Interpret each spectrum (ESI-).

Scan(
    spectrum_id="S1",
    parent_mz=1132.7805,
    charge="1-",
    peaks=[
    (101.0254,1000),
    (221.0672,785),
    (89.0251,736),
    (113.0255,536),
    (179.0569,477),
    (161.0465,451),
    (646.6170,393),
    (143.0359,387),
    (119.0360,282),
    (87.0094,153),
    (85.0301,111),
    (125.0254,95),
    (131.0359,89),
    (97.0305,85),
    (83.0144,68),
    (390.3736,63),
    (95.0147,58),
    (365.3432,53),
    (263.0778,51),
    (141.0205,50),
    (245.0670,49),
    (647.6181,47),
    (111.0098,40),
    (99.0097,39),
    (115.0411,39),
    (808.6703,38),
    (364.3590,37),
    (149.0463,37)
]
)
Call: C60H110NO18-; most likely C60H111NO18 as [M-H]-. No structure assigned. Class: Sphingolipids. Confidence 0.87. Retention time: 23.2 min. Energy setting: 30.
Peaks: 83.0144 = C4H3O2-; 85.0301 = C4H5O2-; 87.0094 = C3H3O3-; 89.0251 = C3H5O3-; 95.0147 = C5H3O2-; 97.0305 = C5H5O2-; 101.0254 = C4H5O3-; 113.0255 = C5H5O3-; 119.0360 = C4H7O4-; 125.0254 = C6H5O3-; 131.0359 = C5H7O4-; 143.0359 = C6H7O4-; 161.0465 = C6H9O5-; 179.0569 = C6H11O6-; 221.0672 = C8H13O7-; 245.0670 = C10H13O7-; 263.0778 = C10H15O8-; 365.3432 = C24H45O2-; 390.3736 = C26H48NO-; 646.6170 = C42H80NO3-
Candidates for C60H111NO18 [M-H]-, with the chance of each: 13% CCCCCCCCC=CCCCCCCCCCCCCCC(=O)NC(COC1OC(CO)C(OC2OC(CO)C(OC3OC(CO)C(O)C(O)C3O)C(O)C2O)C(O)C1O)C(O)C=CCCCCCCCCCCCCC; 4% iGb3Cer d18:1/24:1, CCCCCCCCC=CCCCCCCCCCCCCCC(=O)NC(COC1OC(CO)C(OC2OC(CO)C(O)C(OC3OC(CO)C(O)C(O)C3O)C2O)C(O)C1O)C(O)C=CCCCCCCCCCCCCC; 83% none of these

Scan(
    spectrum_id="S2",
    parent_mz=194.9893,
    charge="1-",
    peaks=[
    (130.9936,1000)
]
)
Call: Ion formula probably C4HF6O2-. This ion alone may not settle the call. Confidence 0.62. Retention time: 23.7 min. Energy setting: 30.
Peaks: 130.9936 = C3F5- (loss of CHFO2)

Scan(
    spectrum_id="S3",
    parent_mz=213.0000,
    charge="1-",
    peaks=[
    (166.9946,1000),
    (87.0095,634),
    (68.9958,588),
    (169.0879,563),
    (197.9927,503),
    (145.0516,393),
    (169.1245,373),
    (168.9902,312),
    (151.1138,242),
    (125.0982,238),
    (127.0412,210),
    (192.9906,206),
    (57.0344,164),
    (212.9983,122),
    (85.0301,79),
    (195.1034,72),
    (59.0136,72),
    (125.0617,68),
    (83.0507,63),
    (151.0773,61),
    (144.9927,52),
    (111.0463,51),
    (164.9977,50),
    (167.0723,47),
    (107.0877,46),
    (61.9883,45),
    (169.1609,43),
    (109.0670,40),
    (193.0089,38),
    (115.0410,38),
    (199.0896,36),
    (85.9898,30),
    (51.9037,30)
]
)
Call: Ion formula probably C4H3F6O3-. Retention time: 23.8 min. Energy setting: 30.

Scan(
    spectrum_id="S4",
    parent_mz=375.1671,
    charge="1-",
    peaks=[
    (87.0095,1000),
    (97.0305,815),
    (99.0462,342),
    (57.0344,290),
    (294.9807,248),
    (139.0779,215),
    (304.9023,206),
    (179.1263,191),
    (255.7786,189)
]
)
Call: Ion formula probably C17H27O9-. This scan alone may not settle the call. Confidence 0.73. Retention time: 23.4 min. Energy setting: 30.
Peaks: 57.0344 = C3H5O-; 87.0095 = C3H3O3-; 97.0305 = C5H5O2-; 99.0462 = C5H7O2-

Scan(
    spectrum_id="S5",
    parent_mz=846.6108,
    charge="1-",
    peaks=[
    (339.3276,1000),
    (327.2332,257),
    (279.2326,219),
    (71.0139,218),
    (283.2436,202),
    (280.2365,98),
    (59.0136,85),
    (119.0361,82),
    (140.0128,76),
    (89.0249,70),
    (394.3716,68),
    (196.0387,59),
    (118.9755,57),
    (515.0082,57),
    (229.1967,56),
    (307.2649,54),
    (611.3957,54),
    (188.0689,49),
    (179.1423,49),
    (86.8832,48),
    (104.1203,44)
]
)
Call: Fragments with one fitting formula: 89.0249 C3H5O3-, 71.0139 C3H3O2-, 59.0136 C2H3O2-. Retention time: 23.2 min. Energy setting: 30.

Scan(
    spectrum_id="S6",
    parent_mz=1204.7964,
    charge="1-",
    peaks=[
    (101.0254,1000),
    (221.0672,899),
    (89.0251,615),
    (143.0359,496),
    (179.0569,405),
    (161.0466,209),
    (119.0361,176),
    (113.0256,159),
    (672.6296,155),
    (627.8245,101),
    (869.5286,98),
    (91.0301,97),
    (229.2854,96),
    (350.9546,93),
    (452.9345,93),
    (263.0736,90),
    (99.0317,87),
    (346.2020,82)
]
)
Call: Fragments with one fitting formula: 91.0301 C5H3N2-, 89.0251 C3H5O3-. Commonly read as 89.0251 (lactate), though other structures fit. Retention time: 23.3 min. Energy setting: 30.

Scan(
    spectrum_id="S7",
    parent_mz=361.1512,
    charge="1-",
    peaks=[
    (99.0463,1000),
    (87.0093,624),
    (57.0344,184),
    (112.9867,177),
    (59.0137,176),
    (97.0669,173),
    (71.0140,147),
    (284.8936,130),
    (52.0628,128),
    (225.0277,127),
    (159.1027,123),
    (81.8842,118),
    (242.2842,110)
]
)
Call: Fragments with one fitting formula: 87.0093 C3H3O3-, 71.0140 C3H3O2-, 59.0137 C2H3O2-, 57.0344 C3H5O-. Retention time: 23.2 min. Energy setting: 30.

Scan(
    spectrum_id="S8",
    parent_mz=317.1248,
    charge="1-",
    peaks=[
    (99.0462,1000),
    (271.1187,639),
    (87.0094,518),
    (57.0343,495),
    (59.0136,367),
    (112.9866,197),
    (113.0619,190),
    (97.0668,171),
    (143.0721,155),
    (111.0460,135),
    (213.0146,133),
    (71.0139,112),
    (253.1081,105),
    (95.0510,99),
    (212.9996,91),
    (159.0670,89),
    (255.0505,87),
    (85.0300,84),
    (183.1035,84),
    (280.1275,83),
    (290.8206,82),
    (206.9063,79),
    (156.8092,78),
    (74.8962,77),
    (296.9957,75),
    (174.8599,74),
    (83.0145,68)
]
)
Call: Composition C14H21O8-; not identified further. Confidence 0.94. Retention time: 23.7 min. Energy setting: 30.
Peaks: 57.0343 = C3H5O-; 59.0136 = C2H3O2-; 71.0139 = C3H3O2-; 83.0145 = C4H3O2-; 85.0300 = C4H5O2-; 87.0094 = C3H3O3-; 95.0510 = C6H7O-; 97.0668 = C6H9O-; 111.0460 = C6H7O2-; 113.0619 = C6H9O2-; 143.0721 = C7H11O3- (loss of C7H10O5); 159.0670 = C7H11O4- (loss of C7H10O4); 183.1035 = C10H15O3- (loss of C4H6O5); 253.1081 = C13H17O5- (loss of CH2O2 + H2O); 255.0505 = C11H11O7- (loss of C3H10O); 271.1187 = C13H19O6- (loss of CH2O2)

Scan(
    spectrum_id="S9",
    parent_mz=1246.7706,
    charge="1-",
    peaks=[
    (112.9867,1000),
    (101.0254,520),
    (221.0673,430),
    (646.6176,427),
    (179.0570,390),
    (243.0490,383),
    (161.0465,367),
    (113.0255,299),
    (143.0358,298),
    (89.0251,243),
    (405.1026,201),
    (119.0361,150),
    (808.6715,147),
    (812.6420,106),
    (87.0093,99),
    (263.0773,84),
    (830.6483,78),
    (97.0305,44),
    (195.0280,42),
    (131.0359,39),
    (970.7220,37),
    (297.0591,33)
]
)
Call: Ion formula probably C62H111F3NO20-. Class: Sphingolipids. This ion alone may not settle the call. Confidence 0.86. Retention time: 23.1 min. Energy setting: 30.
Peaks: 87.0093 = C3H3O3-; 89.0251 = C3H5O3-; 101.0254 = C4H5O3-; 119.0361 = C4H7O4-; 161.0465 = C6H9O5-; 179.0570 = C6H11O6-; 195.0280 = C7H6F3O3-; 221.0673 = C8H13O7-; 243.0490 = C8H10F3O5-

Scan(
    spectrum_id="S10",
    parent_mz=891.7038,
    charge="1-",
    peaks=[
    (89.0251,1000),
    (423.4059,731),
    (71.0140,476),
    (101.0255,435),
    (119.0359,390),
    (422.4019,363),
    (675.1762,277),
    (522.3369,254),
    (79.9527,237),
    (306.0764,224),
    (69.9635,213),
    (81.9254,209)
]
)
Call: Fragments with one fitting formula: 89.0251 C3H5O3-, 71.0140 C3H3O2-. Commonly read as 89.0251 (lactate), though other structures fit. Retention time: 23.6 min. Energy setting: 30.

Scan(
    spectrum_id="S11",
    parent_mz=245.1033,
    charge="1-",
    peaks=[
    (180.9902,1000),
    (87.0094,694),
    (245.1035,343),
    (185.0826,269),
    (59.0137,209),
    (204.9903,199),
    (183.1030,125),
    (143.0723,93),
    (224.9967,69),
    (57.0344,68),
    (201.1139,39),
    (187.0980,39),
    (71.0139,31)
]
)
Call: Composition C11H17O6-; not identified further. Confidence 1.00. The spectrum may be mixed. Retention time: 23.8 min. Energy setting: 30.
Peaks: 57.0344 = C3H5O- (loss of C8H12O5); 59.0137 = C2H3O2- (loss of C9H14O4); 87.0094 = C3H3O3- (loss of C8H14O3); 143.0723 = C7H11O3- (loss of C4H6O3); 183.1030 = C10H15O3- (loss of CH2O3); 185.0826 = C9H13O4- (loss of C2H4O2); 245.1035 = C11H17O6- precursor

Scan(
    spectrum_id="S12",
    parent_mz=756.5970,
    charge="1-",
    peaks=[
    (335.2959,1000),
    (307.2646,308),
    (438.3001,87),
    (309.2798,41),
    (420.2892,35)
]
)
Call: Formula candidates: C50H78NO4- (score 0.20, explains 95%). Retention time: 23.5 min. Energy setting: 30.

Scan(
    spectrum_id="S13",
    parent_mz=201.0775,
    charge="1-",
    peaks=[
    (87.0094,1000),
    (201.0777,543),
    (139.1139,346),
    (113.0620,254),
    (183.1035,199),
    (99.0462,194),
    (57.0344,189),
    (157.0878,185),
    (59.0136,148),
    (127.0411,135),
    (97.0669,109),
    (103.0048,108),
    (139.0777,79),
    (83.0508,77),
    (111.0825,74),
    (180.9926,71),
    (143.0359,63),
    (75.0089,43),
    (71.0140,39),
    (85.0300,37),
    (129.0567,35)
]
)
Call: Ion formula probably C9H13O5-. Confidence 0.85. Retention time: 23.2 min. Energy setting: 30.
Peaks: 57.0344 = C3H5O- (loss of C6H8O4); 59.0136 = C2H3O2- (loss of C7H10O3); 75.0089 = C2H3O3- (loss of C7H10O2); 83.0508 = C5H7O- (loss of C4H6O4); 87.0094 = C3H3O3- (loss of C6H10O2); 97.0669 = C6H9O- (loss of C3H4O4); 99.0462 = C5H7O2- (loss of C4H6O3); 111.0825 = C7H11O- (loss of C2H2O4); 127.0411 = C6H7O3- (loss of C3H6O2); 143.0359 = C6H7O4- (loss of C3H6O); 157.0878 = C8H13O3- (loss of CO2); 201.0777 = C9H13O5- precursor

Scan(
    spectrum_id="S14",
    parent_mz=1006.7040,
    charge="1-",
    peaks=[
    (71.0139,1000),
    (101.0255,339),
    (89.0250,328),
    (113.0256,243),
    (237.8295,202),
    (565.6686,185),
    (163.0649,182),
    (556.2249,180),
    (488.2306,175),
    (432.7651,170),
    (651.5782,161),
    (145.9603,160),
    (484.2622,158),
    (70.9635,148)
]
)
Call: Fragments with one fitting formula: 89.0250 C3H5O3-, 71.0139 C3H3O2-. Commonly read as 89.0250 (lactate), though other structures fit. Retention time: 23.5 min. Energy setting: 30.

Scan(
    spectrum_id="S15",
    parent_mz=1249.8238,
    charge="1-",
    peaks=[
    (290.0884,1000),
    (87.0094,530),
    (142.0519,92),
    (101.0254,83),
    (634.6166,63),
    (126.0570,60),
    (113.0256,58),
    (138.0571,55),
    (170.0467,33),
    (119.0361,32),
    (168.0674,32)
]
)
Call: Fragments with one fitting formula: 142.0519 C6H8NO3-, 126.0570 C6H8NO2-, 87.0094 C3H3O3-. Retention time: 23.3 min. Energy setting: 30.

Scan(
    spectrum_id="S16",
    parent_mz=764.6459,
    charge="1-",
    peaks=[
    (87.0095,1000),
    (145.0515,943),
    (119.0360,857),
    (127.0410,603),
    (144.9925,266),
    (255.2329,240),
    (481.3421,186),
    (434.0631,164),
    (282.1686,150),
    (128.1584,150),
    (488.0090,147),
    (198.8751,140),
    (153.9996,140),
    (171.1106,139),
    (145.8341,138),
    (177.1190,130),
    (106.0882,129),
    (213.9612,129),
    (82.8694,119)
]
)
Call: Fragments with one fitting formula: 127.0410 C6H7O3-, 106.0882 C4H12NO2-, 87.0095 C3H3O3-. Retention time: 23.2 min. Energy setting: 30.

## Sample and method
Organism: Homo sapiens
MS platform: Thermo Q Exactive Orbitrap
Sample metadata: extract: methanol/MTBE/water lipid extraction (upper MTBE phase); strain: MiaPaCa-2; material: pancreatic cancer cells; chromatography: Reversed phase; Cadenza CD-C18 HPLC column (3.0 μm) 2.0 mm i.d. x 150 mm length (Imtakt, CD025)
Study: The effects of cystine limitation stress adaptation (CLSA) to lipidomics changes in pancreatic cancer cells
Accession: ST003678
